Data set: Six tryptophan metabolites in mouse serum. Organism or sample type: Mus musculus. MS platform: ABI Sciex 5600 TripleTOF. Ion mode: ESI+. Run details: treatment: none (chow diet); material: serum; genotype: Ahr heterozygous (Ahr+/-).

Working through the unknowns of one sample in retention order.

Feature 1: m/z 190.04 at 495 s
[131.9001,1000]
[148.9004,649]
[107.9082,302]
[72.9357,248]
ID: Likely inorganic or metal-containing ion. This scan alone may not settle the call.

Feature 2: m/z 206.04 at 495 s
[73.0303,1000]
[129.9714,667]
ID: Likely inorganic or metal-containing ion. This scan alone may not settle the call.

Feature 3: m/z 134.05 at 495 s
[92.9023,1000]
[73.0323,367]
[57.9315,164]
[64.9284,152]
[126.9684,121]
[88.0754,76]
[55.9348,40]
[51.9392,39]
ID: Likely inorganic or metal-containing ion.
